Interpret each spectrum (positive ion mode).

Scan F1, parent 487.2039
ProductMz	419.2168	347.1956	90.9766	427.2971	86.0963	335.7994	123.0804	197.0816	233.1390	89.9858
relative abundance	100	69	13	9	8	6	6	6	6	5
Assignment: Small ions: 123.0804 C8H11O+, 86.0963 C5H12N+. Ranked ion formulas (unconfirmed): C23H32N2NaO8+, score 0.09. tR 7.7 min.

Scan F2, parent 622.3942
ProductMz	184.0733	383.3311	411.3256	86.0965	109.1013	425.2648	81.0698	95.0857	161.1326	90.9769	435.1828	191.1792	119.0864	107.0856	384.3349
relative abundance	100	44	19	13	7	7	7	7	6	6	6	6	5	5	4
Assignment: Small ions: 161.1326 C12H17+, 109.1013 C8H13+, 95.0857 C7H11+, 86.0965 C5H12N+, 81.0698 C6H9+. tR 7.3 min.

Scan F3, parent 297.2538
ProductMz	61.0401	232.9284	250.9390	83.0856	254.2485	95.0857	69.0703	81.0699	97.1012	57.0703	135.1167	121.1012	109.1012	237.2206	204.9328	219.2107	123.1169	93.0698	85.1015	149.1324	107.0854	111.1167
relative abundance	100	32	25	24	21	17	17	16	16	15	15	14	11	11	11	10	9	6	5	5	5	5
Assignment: Neutral losses: HNCO to 254.2485. Small ions: 149.1324 C11H17+, 135.1167 C10H15+, 123.1169 C9H15+, 121.1012 C9H13+, 109.1012 C8H13+, 97.1012 C7H13+, 95.0857 C7H11+, 93.0698 C7H9+, 85.1015 C6H13+, 83.0856 C6H11+, 81.0699 C6H9+, 69.0703 C5H9+, 57.0703 C4H9+. tR 7.3 min.
